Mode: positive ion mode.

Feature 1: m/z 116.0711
56.9658 4;
69.0708 2;
70.0662 100 "C4H8N+";
71.0694 2;
72.0818 18 "C4H10N+";
86.0974 2;
88.0766 7 "C4H10NO+";
98.9760 8;
100.1129 18;
114.0668 4;
114.0919 13;
116.0712 23 "C5H10NO2+ (precursor)"
What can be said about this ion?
[M+H]+ of C5H9NO2; a weak lead is Proline, O=C(O)C1CCCN1 or something close to it. Class: Carboxylic acids and derivatives. Retention time: 0.0 min.
Ranked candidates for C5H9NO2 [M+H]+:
  Proline, O=C(O)C1CCCN1 0.48
  not listed 0.52

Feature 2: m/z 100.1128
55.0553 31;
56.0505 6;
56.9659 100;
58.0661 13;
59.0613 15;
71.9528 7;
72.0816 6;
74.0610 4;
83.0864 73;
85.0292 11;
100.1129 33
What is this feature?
[M+H]+ of C6H13N, probably Cyclohexylamine, NC1CCCCC1. Retention time: 0.8 min.

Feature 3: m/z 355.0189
52.9153 3;
53.0646 3;
64.0947 3;
81.0344 26 "C5H5O+";
98.9851 29 "H4O4P+";
99.0448 4;
109.0291 59 "C6H5O2+";
113.0004 100 "CH6O4P+";
127.0393 6 "C6H7O3+";
136.0492 38;
137.0518 4;
142.9483 7;
176.9936 12;
191.0778 54;
216.0148 14;
237.9982 5;
257.0425 15 "C7H14O8P+"
Annotation?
Ion C7H17O12P2+, likely [M+H]+ of C7H16O12P2; structure open. This scan alone may not settle the call. Retention time: 1.1 min.
Ranked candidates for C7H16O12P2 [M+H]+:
  COP(=O)(O)OC1C(O)C(O)C(O)C(O)C1OP(=O)(O)O (in silico) 0.10
  COP(=O)(O)OC1C(O)C(O)C(OP(=O)(O)O)C(O)C1O (in silico) 0.05
  COP(=O)(O)OC1C(O)C(O)C(O)C(OP(=O)(O)O)C1O (in silico) 0.04
  not listed 0.81

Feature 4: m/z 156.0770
68.9981 12 "C3HO2+";
83.0610 3;
95.0613 6 "C5H7N2+";
105.0189 3;
110.0719 100 "C5H8N3+ histidine immonium";
111.0752 4;
129.0185 4;
133.0501 9;
136.0492 7;
156.0771 23 "C6H10N3O2+ (precursor)"
Which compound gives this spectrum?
[M+H]+ of C6H9N3O2, probably histidine, NC(Cc1c[nH]cn1)C(=O)O. Class: Carboxylic acids and derivatives. Retention time: 1.3 min.
Ranked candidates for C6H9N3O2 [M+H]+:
  histidine, NC(Cc1c[nH]cn1)C(=O)O 0.84
  [2-amino-2-(1H-imidazol-5-yl)ethyl] formate, NC(COC=O)c1cnc[nH]1 0.04
  not listed 0.12

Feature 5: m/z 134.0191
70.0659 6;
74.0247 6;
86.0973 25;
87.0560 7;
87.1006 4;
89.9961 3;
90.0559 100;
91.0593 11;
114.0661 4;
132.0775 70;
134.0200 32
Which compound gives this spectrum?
Unknown. Retention time: 1.3 min.

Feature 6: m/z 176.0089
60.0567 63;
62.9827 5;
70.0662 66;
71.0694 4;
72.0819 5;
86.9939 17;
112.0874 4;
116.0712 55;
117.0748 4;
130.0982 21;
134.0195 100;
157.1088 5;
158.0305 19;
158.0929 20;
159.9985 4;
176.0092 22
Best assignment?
No annotation. Retention time: 1.3 min.

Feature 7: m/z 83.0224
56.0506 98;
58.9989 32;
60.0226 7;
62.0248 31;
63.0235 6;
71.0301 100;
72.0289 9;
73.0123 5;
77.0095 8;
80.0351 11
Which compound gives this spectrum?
No confident match or formula. Retention time: 1.3 min.

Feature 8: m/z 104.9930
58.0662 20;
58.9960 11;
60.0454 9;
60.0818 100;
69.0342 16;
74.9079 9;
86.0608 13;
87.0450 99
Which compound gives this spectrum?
Not annotated. Retention time: 1.4 min.

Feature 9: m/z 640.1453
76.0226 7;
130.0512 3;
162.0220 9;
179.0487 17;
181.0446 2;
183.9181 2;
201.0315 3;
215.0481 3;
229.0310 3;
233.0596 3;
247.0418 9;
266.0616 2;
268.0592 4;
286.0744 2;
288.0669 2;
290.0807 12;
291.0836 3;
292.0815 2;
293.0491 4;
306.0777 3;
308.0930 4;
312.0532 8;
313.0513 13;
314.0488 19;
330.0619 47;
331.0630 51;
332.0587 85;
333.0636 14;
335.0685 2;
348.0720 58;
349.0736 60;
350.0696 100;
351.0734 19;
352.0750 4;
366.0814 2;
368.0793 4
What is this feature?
Tentative formulas, best first: C26H30N3O14S+ (100% of fragment height). Retention time: 1.5 min.

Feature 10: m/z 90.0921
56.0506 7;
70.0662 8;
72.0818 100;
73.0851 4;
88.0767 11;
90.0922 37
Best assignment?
Mass differences fit H2O to 72.0818. By mass alone: 88.0767 C4H10NO+, 72.0818 C4H10N+. Retention time: 1.5 min.

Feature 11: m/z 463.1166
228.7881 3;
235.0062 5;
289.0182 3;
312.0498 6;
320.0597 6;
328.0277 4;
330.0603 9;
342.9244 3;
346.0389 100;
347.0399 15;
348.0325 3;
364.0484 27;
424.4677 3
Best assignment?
Tentative formulas, best first: C21H23N2O8S+ (87% of fragment height). Retention time: 1.5 min.

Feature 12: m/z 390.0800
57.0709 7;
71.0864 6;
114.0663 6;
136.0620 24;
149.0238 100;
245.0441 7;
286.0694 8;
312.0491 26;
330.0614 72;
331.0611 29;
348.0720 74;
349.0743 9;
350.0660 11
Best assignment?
Tentative formulas, best first: C16H17NNaO9+ (83% of fragment height); C12H17N5O8P+ (87% of fragment height). If right, neutral C16H17NO9, [M+Na]+. Under C16H17NNaO9+: assigned ions: 312.0491 C14H11NNaO6+, 286.0694 C13H13NNaO5+, 245.0441 C11H10NaO5+, 149.0238 C8H5O3+, 136.0620 C4H10NO4+, 71.0864 C5H11+, 57.0709 C4H9+. Mass differences fit C2H2O to 348.0720, C2H4O2 to 330.0614. Retention time: 1.6 min.

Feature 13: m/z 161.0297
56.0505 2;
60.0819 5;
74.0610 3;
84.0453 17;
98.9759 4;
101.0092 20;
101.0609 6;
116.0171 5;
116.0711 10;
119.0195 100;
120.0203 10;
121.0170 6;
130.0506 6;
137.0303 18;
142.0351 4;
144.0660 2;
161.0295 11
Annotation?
Likely magnesium adduct ion: MgC4H9O5+. Retention time: 1.6 min.

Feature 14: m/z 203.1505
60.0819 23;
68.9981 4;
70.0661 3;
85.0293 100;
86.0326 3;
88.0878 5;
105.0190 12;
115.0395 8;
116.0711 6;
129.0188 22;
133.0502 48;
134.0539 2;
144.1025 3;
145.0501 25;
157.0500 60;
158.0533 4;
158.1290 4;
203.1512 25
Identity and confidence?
Tentative composition C8H19N4O2+. The call may need more than this one scan. Retention time: 1.6 min.

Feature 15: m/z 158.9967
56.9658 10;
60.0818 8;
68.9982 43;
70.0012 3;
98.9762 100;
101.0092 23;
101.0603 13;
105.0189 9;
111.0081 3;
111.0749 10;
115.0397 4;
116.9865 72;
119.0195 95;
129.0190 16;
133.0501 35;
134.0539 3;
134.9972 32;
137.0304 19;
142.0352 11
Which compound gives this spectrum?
Mass differences fit C2H2O to 116.9865, C2H4O2 to 98.9762. Retention time: 1.6 min.

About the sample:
Organism or sample type: Homo sapiens
Instrument: Q Exactive
Material: cultured cells
Dataset: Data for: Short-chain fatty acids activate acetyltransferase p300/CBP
